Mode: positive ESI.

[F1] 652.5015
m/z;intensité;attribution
81.0706;1870;C6H9+
83.0863;2057;C6H11+
85.1020;452;C6H13+
87.0447;1479;C4H7O2+
89.0604;3513;
93.0705;501;C7H9+
95.0862;1975;C7H11+
97.1018;2866;C7H13+
99.0810;444;C6H11O+
103.0396;10000;C4H7O3+
103.0759;985;C5H11O2+
107.0860;602;C8H11+
109.1017;1357;C8H13+
111.1173;1282;C8H15+
123.1171;709;C9H15+
125.0965;781;C8H13O+
131.0706;651;C6H11O3+
133.0863;2122;
147.0654;1123;C6H11O4+
177.1125;782;
235.1178;447;C10H19O6+
599.4327;443;
Likely formula C34H66O10 ([M+NH4]+, ion C34H70NO10+). Confidence 0.86. Observed at 10.6 min.
Possible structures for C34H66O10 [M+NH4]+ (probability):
  CCCCCCCCC=CCCCCCCCCOCCOCCOCCOCCOCCOCCOCCOCC(=O)O (in silico) 0.21
  not listed 0.79

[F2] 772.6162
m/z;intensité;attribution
83.0862;1238;C6H11+
85.1019;4175;C6H13+
87.0447;1615;C4H7O2+
89.0604;10000;C4H9O2+
97.1018;1748;C7H13+
99.1174;465;C7H15+
103.0759;232;
111.1173;1035;C8H15+
113.1330;272;
117.0915;2788;C6H13O2+
125.1329;372;
129.0915;323;
131.0705;311;
131.1071;402;C7H15O2+
133.0862;3186;C6H13O3+
135.1018;208;
161.1175;728;C8H17O3+
177.1124;1451;C8H17O4+
221.1385;336;
269.2844;365;
313.3104;1025;C20H41O2+
357.3363;543;C22H45O3+
Tentatively CCCCCCCCCCCCCCCCCCOCCOCCOCCOCCOCCOCCOCCOCCOCCOCCOCCO or a related isomer (C40H82O12, [M+NH4]+). Confidence 0.52. Observed at 10.8 min.

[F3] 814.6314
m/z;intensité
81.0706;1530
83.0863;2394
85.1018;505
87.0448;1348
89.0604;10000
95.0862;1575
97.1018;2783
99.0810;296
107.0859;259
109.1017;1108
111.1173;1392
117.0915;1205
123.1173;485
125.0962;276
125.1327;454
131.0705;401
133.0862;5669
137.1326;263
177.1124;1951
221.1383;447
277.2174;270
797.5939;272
By mass alone: 133.0862 C6H13O3+, 117.0915 C6H13O2+, 111.1173 C8H15+, 109.1017 C8H13+, 97.1018 C7H13+, 95.0862 C7H11+, 89.0604 C4H9O2+, 87.0448 C4H7O2+, 85.1018 C6H13+, 83.0863 C6H11+, 81.0706 C6H9+. No formula scored well. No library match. Observed at 10.7 min.

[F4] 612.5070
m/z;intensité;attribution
83.0863;563;C6H11+
85.1019;1709;C6H13+
87.0447;523;C4H7O2+
89.0604;10000;
97.1018;735;C7H13+
99.1174;275;
111.1173;402;C8H15+
117.0914;640;C6H13O2+
131.0706;210;
133.0862;5630;
177.1125;1844;
221.1385;334;
313.3099;592;C20H41O2+
357.3363;390;
371.2278;529;C16H35O9+
595.4787;928;C32H67O9+ (loss of NH3)
Tentatively CCCCCCCCCCCCCCCCOCCOCCOCCOCCOCCOCCOCCOCCO or a related isomer (C32H66O9, [M+NH4]+). Confidence 0.54. Observed at 10.7 min.
Possible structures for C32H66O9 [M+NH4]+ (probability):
  CCCCCCCCCCCCCCCCOCCOCCOCCOCCOCCOCCOCCOCCO 0.54
  not listed 0.46

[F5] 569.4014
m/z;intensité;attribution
81.0706;95;
83.0862;179;C6H11+
85.1019;570;C6H13+
86.1051;126;
87.0447;120;
89.0604;3235;
90.0637;480;
95.0861;111;
97.1018;246;C7H13+
111.1173;149;C8H15+
117.0914;165;C6H13O2+
133.0862;1696;
134.0896;455;
177.1124;476;
178.1158;176;
314.3136;145;
327.2019;203;C14H31O8+
328.2044;141;
358.3388;98;
511.3977;1052;C28H56NaO6+ (loss of C2H2O2)
552.4559;482;
569.4028;10000;C30H58NaO8+ (precursor)
Best ion formula, uncertain: C30H58NaO8+. Confidence 0.53. Observed at 10.7 min.
Possible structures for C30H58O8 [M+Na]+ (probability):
  CCCCCCCCC=CCCCCCCCCOCCOCCOCCOCCOCCOCC(=O)O 0.38
  not listed 0.62

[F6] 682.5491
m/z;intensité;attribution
81.0706;1293;C6H9+
83.0862;2556;C6H11+
85.1019;608;C6H13+
87.0447;715;C4H7O2+
89.0604;10000;
95.0861;1541;C7H11+
97.1018;3147;C7H13+
109.1016;1004;C8H13+
111.1173;1639;C8H15+
117.0914;773;C6H13O2+
123.1171;484;C9H15+
125.0966;322;
125.1328;595;C9H17+
133.0862;6143;
137.1326;237;
177.1124;1938;
221.1381;364;
339.3259;373;
383.3518;236;
415.2532;325;
665.5206;515;C36H73O10+ (loss of NH3)
682.5417;294;C36H76NO10+ (precursor)
Tentatively CCCCCCCCC=CCCCCCCCCOCCOCCOCCOCCOCCOCCOCCOCCOCCO or a related isomer (C36H72O10, [M+NH4]+). Confidence 0.60. Observed at 10.7 min.
Possible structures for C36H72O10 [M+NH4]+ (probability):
  CCCCCCCCC=CCCCCCCCCOCCOCCOCCOCCOCCOCCOCCOCCOCCO 0.60
  not listed 0.40

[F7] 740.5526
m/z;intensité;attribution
81.0706;1980;C6H9+
83.0863;2578;C6H11+
85.1020;521;C6H13+
87.0448;1356;C4H7O2+
88.1128;500;
89.0604;3870;C4H9O2+
93.0706;374;
95.0862;1963;C7H11+
97.1018;3018;C7H13+
103.0396;10000;C4H7O3+
103.0759;775;C5H11O2+
109.1017;1384;C8H13+
111.1174;1654;C8H15+
117.0915;1063;C6H13O2+
123.1172;640;C9H15+
125.1330;496;C9H17+
131.0707;629;C6H11O3+
133.0863;2130;C6H13O3+
147.0655;1153;C6H11O4+
177.1128;698;C8H17O4+
235.1179;445;C10H19O6+
339.3263;401;C22H43O2+
Tentatively CCCCCCCCC=CCCCCCCCCOCCOCCOCCOCCOCCOCCOCCOCCOCCOCC(=O)O or a related isomer (C38H74O12, [M+NH4]+). Confidence 0.53. Observed at 10.6 min.
Possible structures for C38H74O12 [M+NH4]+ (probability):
  CCCCCCCCC=CCCCCCCCCOCCOCCOCCOCCOCCOCCOCCOCCOCCOCC(=O)O 0.53
  not listed 0.47

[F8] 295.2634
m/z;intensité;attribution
81.0706;6689;C6H9+
83.0862;6182;C6H11+
93.0705;2404;C7H9+
95.0861;6841;C7H11+
97.1017;6284;C7H13+
105.0704;2004;C8H9+
107.0860;2563;C8H11+
109.1016;5107;C8H13+
111.1172;2561;C8H15+
119.0859;2610;C9H11+
121.1015;3494;C9H13+
123.1171;2964;C9H15+
133.1014;4106;C10H13+
135.1170;3115;C10H15+
147.1170;3591;C11H15+
149.1327;2949;C11H17+
161.1326;3162;C12H17+
163.1483;2354;C12H19+
175.1483;2568;
189.1640;1659;
245.2265;10000;C18H29+ (loss of CH6O2)
263.2371;7676;C18H31O+ (loss of CH4O)
A weak lead: FA 18:1;O methyl ester, C19H36O3, [M+H-H2O]+. Confidence 0.64. Observed at 10.7 min.

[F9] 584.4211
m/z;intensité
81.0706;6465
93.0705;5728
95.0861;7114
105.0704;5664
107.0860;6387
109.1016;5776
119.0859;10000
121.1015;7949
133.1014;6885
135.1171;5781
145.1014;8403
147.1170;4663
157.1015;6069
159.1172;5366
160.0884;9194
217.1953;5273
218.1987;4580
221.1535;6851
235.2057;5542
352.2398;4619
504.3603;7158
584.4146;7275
By mass alone: 159.1172 C12H15+, 157.1015 C12H13+, 147.1170 C11H15+, 145.1014 C11H13+, 135.1171 C10H15+, 133.1014 C10H13+, 121.1015 C9H13+, 119.0859 C9H11+, 109.1016 C8H13+, 107.0860 C8H11+, 105.0704 C8H9+, 95.0861 C7H11+, 93.0705 C7H9+, 81.0706 C6H9+. Formula candidates: C38H54N3O2+ (100% of fragment height). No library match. Observed at 10.8 min.

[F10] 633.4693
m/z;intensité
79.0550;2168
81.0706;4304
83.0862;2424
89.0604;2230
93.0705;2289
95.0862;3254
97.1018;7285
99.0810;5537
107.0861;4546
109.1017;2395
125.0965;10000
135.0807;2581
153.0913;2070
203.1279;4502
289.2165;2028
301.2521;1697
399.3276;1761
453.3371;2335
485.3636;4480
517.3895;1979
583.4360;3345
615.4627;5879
By mass alone: 135.0807 C9H11O+, 125.0965 C8H13O+, 109.1017 C8H13+, 107.0861 C8H11+, 99.0810 C6H11O+, 97.1018 C7H13+, 95.0862 C7H11+, 93.0705 C7H9+, 89.0604 C4H9O2+, 83.0862 C6H11+, 81.0706 C6H9+, 79.0550 C6H7+. No formula scored well. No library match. Observed at 10.7 min.

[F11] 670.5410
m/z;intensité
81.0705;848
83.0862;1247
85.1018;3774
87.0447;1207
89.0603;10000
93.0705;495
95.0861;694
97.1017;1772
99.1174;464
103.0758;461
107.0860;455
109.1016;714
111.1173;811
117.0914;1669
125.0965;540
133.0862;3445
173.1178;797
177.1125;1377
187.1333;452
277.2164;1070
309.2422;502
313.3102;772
By mass alone: 173.1178 C9H17O3+, 133.0862 C6H13O3+, 125.0965 C8H13O+, 117.0914 C6H13O2+, 111.1173 C8H15+, 109.1016 C8H13+, 97.1017 C7H13+, 95.0861 C7H11+, 89.0603 C4H9O2+, 87.0447 C4H7O2+, 85.1018 C6H13+, 83.0862 C6H11+, 81.0705 C6H9+. No formula scored well. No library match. Observed at 10.7 min.

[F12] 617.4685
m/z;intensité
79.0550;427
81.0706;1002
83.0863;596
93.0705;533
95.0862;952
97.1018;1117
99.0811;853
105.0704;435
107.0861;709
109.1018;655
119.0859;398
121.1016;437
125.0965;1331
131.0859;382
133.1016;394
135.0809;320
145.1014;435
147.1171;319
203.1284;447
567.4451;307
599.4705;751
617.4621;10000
By mass alone: 147.1171 C11H15+, 145.1014 C11H13+, 135.0809 C9H11O+, 133.1016 C10H13+, 131.0859 C10H11+, 125.0965 C8H13O+, 121.1016 C9H13+, 119.0859 C9H11+, 109.1018 C8H13+, 107.0861 C8H11+, 105.0704 C8H9+, 99.0811 C6H11O+, 97.1018 C7H13+, 95.0862 C7H11+, 93.0705 C7H9+, 83.0863 C6H11+, 81.0706 C6H9+, 79.0550 C6H7+. Formula candidates: C40H61N2O3+ (90% of fragment height). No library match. Observed at 10.7 min.

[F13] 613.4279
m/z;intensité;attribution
83.0862;71;C6H11+
85.1019;197;C6H13+
87.0447;63;C4H7O2+
89.0604;1215;
90.0637;179;
97.1018;86;C7H13+
117.0913;71;C6H13O2+
133.0862;635;
134.0896;136;
177.1124;194;
178.1162;64;
314.3129;53;
555.4237;1444;
596.4836;129;
613.4297;10000;C41H57O4+ (precursor)
Best ion formula, uncertain: C41H57O4+. A better scan would help confirm this. Confidence 0.55. Observed at 10.6 min.

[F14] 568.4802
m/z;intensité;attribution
81.0705;271;
83.0863;596;C6H11+
85.1019;1871;C6H13+
87.0447;406;C4H7O2+
89.0604;10000;
95.0862;306;
97.1018;874;C7H13+
99.1172;237;
111.1173;406;C8H15+
117.0914;471;C6H13O2+
133.0862;5654;
177.1124;1654;
221.1363;246;
239.1483;219;
283.1750;213;
313.3104;527;
327.2014;782;C14H31O8+
357.3366;329;
551.4526;1284;C30H63O8+ (loss of NH3)
Tentatively CCCCCCCCCCCCCCCCOCCOCCOCCOCCOCCOCCOCCO or a related isomer (C30H62O8, [M+NH4]+). Confidence 0.70. Observed at 10.7 min.
Possible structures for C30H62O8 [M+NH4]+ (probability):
  CCCCCCCCCCCCCCCCOCCOCCOCCOCCOCCOCCOCCO 0.70
  not listed 0.30

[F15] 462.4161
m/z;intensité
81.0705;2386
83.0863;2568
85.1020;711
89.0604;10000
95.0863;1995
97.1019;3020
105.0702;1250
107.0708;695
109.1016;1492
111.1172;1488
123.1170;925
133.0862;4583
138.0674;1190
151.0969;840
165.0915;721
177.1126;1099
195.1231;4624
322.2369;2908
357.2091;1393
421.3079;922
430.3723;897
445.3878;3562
By mass alone: 151.0969 C6H15O4+, 133.0862 C6H13O3+, 123.1170 C9H15+, 111.1172 C8H15+, 109.1016 C8H13+, 107.0708 C4H11O3+, 105.0702 C8H9+, 97.1019 C7H13+, 95.0863 C7H11+, 89.0604 C4H9O2+, 85.1020 C6H13+, 83.0863 C6H11+, 81.0705 C6H9+. No formula scored well. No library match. Observed at 10.8 min.

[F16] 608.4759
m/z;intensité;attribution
81.0706;1531;C6H9+
83.0863;1921;C6H11+
85.1019;418;C6H13+
87.0447;1439;C4H7O2+
89.0604;3787;
95.0861;1818;C7H11+
97.1018;2544;C7H13+
103.0396;10000;C4H7O3+
103.0759;1355;C5H11O2+
107.0860;385;
109.1017;1214;C8H13+
111.1173;1310;C8H15+
123.1172;567;C9H15+
125.1330;443;C9H17+
131.0707;583;C6H11O3+
133.0862;2236;
147.0654;1114;C6H11O4+
177.1127;602;
191.0914;407;C8H15O5+
235.1178;508;C10H19O6+
277.2166;396;
341.1814;490;C14H29O9+
Likely formula C32H62O9 ([M+NH4]+, ion C32H66NO9+). Confidence 0.71. Observed at 10.7 min.
Possible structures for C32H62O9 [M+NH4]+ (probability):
  CCCCCCCCC=CCCCCCCCCOCCOCCOCCOCCOCCOCCOCC(=O)O (in silico) 0.21
  not listed 0.79

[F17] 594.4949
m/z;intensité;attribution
81.0706;1818;C6H9+
83.0862;2396;C6H11+
85.1020;466;C6H13+
89.0604;10000;
95.0861;1719;C7H11+
97.1018;2886;C7H13+
109.1017;1248;C8H13+
111.1173;1426;C8H15+
117.0914;665;C6H13O2+
121.1016;612;C9H13+
123.1171;624;C9H15+
125.1327;511;C9H17+
133.0862;5884;
135.1169;798;C10H15+
137.1326;407;C10H17+
149.1326;640;C11H17+
177.1125;1842;
219.2110;1570;C16H27+
237.2216;1506;C16H29O+
269.2477;2407;C17H33O2+
327.2021;939;C14H31O8+
577.4685;1196;C32H65O8+ (loss of NH3)
Tentatively CCCCCCCCC=CCCCCCCCCOCCOCCOCCOCCOCCOCCOCCO or a related isomer (C32H64O8, [M+NH4]+). Confidence 0.54. Observed at 10.7 min.
Possible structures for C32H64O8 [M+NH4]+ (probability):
  CCCCCCCCC=CCCCCCCCCOCCOCCOCCOCCOCCOCCOCCO 0.54
  not listed 0.46

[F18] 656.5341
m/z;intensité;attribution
81.0706;293;
83.0862;609;C6H11+
85.1019;1766;C6H13+
87.0448;605;C4H7O2+
89.0604;10000;
95.0863;317;
97.1018;816;C7H13+
109.1018;201;
111.1173;483;C8H15+
117.0915;710;C6H13O2+
131.0705;230;
133.0862;5464;
177.1124;1863;
221.1384;325;
313.3106;596;C20H41O2+
357.3363;278;
415.2538;314;
639.5046;714;C34H71O10+ (loss of NH3)
Tentatively CCCCCCCCCCCCCCCCOCCOCCOCCOCCOCCOCCOCCOCCOCCO or a related isomer (C34H70O10, [M+NH4]+). Confidence 0.67. Observed at 10.7 min.
Possible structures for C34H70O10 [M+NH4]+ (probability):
  CCCCCCCCCCCCCCCCOCCOCCOCCOCCOCCOCCOCCOCCOCCO 0.67
  not listed 0.33

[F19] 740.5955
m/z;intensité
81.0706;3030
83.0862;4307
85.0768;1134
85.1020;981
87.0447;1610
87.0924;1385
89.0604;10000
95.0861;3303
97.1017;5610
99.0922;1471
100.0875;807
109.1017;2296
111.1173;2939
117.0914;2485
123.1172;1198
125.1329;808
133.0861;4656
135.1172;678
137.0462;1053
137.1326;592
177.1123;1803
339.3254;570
By mass alone: 137.1326 C10H17+, 137.0462 C5H5N4O+, 135.1172 C10H15+, 133.0861 C6H13O3+, 125.1329 C9H17+, 123.1172 C9H15+, 117.0914 C6H13O2+, 111.1173 C8H15+, 109.1017 C8H13+, 99.0922 C5H11N2+, 97.1017 C7H13+, 95.0861 C7H11+, 89.0604 C4H9O2+, 87.0924 C4H11N2+, 87.0447 C4H7O2+, 85.1020 C6H13+, 85.0768 C4H9N2+, 83.0862 C6H11+, 81.0706 C6H9+. No formula scored well. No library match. Observed at 10.8 min.

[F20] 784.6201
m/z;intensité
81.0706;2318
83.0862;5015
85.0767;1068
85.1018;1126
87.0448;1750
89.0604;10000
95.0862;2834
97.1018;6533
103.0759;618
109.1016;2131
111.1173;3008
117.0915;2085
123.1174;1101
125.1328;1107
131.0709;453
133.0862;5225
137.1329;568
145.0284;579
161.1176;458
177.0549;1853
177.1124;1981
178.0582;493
By mass alone: 137.1329 C10H17+, 133.0862 C6H13O3+, 125.1328 C9H17+, 123.1174 C9H15+, 117.0915 C6H13O2+, 111.1173 C8H15+, 109.1016 C8H13+, 103.0759 C5H11O2+, 97.1018 C7H13+, 95.0862 C7H11+, 89.0604 C4H9O2+, 87.0448 C4H7O2+, 85.1018 C6H13+, 85.0767 C4H9N2+, 83.0862 C6H11+, 81.0706 C6H9+. No formula scored well. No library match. Observed at 10.8 min.

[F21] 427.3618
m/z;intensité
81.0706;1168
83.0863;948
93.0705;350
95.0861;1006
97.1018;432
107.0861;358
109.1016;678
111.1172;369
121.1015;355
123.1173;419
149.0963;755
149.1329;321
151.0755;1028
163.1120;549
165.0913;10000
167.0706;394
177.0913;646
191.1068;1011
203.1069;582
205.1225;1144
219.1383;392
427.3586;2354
By mass alone: 163.1120 C11H15O+, 149.0963 C10H13O+, 109.1016 C8H13+, 95.0861 C7H11+, 83.0863 C6H11+, 81.0706 C6H9+. No formula scored well. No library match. Observed at 10.7 min.

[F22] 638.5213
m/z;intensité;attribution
81.0706;1882;C6H9+
83.0863;2449;C6H11+
85.1019;497;C6H13+
87.0448;554;C4H7O2+
89.0604;10000;
93.0705;598;C7H9+
95.0862;1665;C7H11+
97.1018;3145;C7H13+
99.0810;547;C6H11O+
107.0860;620;C8H11+
109.1016;1209;C8H13+
111.1173;1312;C8H15+
117.0914;548;C6H13O2+
121.1016;453;C9H13+
123.1172;641;C9H15+
125.0965;818;C8H13O+
125.1329;538;C9H17+
133.0862;6646;
177.1125;1958;
277.2166;917;C18H29O2+
371.2274;632;C16H35O9+
621.4934;809;C34H69O9+ (loss of NH3)
Likely formula C34H68O9 ([M+NH4]+, ion C34H72NO9+). A better scan would help confirm this. Confidence 0.90. Observed at 10.7 min.
Possible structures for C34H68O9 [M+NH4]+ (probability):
  CCCCCCCCC=CCCCCCCCCOCCOCCOCCOCCOCCOCCOCCOCCO 0.43
  CCCCCCCCC=CCCCCCCCCC(O)COCCOCCOCCOCCOCCOCCOCCO 0.05
  not listed 0.52

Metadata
Source: Mus musculus
Acquired on: Q Exactive
Study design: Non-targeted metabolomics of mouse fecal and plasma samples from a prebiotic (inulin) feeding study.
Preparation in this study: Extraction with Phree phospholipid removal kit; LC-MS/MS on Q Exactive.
Treatment: inulin prebiotic
Material: feces
Extract: Phree phospholipid removal kit
Study: Plasma and Fecal Samples
Accession: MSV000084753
